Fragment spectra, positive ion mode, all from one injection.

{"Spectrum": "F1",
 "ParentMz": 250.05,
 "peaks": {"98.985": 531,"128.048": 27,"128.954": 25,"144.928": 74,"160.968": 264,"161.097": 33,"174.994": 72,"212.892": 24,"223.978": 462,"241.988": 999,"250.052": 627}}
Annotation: Reads as inorganic or metal-containing ion. (p = 0.80). Elutes at 18.1 min.

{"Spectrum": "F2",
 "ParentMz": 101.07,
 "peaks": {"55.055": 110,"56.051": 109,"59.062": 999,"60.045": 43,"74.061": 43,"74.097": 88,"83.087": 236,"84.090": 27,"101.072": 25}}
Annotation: No formula scored well. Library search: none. Elutes at 18.1 min.

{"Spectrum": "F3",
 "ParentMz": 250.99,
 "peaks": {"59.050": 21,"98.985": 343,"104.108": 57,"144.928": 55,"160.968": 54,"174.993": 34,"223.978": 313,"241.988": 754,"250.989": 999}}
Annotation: Reads as inorganic or metal-containing ion. (p = 0.80). Elutes at 18.2 min.

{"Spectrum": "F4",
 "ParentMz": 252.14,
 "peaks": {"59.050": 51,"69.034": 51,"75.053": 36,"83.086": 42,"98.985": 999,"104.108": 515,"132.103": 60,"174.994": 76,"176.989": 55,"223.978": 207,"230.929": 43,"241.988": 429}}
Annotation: Small ions: 132.103 C6H14NO2+, 104.108 C5H14NO+, 69.034 C4H5O+. No formula scored well. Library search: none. Elutes at 18.2 min.

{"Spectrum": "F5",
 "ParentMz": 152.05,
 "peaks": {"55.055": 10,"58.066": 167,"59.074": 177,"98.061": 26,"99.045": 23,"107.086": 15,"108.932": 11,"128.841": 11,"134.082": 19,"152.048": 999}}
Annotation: No formula scored well. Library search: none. Elutes at 18.2 min.

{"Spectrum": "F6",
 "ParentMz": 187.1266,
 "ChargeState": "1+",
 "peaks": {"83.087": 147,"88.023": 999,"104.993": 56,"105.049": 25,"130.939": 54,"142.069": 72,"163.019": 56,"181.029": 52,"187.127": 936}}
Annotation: Small ions: 83.087 C6H11+. No formula scored well. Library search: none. Elutes at 18.2 min.

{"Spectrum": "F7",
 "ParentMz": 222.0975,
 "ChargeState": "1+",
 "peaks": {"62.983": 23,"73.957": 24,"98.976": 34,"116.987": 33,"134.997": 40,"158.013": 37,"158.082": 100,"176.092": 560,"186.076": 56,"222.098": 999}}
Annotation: No formula scored well. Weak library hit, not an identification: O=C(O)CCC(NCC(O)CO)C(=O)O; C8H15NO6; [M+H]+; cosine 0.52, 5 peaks. Elutes at 18.2 min.

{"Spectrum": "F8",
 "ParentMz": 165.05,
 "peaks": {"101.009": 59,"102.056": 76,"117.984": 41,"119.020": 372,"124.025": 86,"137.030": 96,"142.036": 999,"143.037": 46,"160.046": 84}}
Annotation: Likely magnesium adduct ion: MgC6H9N2O2+. (p = 0.94). Elutes at 18.3 min.

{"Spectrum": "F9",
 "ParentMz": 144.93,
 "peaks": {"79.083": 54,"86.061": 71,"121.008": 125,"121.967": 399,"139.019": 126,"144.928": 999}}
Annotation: Reads as inorganic or metal-containing ion. A better scan would help confirm this. (p = 0.78). Elutes at 18.3 min.

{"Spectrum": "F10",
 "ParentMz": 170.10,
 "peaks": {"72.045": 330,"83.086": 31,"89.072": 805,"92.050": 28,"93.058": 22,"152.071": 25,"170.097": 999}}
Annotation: No formula scored well. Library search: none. Elutes at 18.3 min.

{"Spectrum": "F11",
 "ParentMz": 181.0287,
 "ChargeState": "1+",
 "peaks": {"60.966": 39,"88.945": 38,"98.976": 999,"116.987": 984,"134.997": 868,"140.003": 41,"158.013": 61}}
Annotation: Likely calcium adduct ion: CaC6H9N2O2+. (p = 0.89). Elutes at 18.3 min.

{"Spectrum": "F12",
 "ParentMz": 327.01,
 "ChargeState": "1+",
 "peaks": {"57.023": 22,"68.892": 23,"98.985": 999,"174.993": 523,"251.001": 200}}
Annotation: No formula scored well. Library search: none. Elutes at 18.4 min.

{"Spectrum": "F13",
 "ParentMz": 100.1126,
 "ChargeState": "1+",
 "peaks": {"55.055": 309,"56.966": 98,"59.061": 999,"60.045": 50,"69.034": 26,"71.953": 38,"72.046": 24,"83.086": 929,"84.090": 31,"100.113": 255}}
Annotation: Small ions: 83.086 C6H11+. No formula scored well. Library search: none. Elutes at 18.4 min.

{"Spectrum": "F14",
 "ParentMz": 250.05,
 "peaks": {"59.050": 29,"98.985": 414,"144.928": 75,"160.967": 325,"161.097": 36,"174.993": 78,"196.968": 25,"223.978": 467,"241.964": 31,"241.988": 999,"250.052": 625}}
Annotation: Reads as inorganic or metal-containing ion. (p = 0.80). Elutes at 18.5 min.

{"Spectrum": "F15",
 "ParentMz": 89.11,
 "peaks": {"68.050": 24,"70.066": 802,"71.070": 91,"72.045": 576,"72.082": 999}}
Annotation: Small ions: 72.082 C4H10N+. No formula scored well. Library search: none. Elutes at 18.5 min.

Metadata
Species: Mycobacterium_sp
Mass spectrometer: Q Exactive
Preparation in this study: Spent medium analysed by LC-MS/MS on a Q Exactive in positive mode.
Sample metadata: strain: URHB0044; material: spent medium; method: Q Exactive, positive mode, LC-MS/MS; treatment: bacterial isolate incubation in plant exudates
Data set: Avena isolates exudates uptake
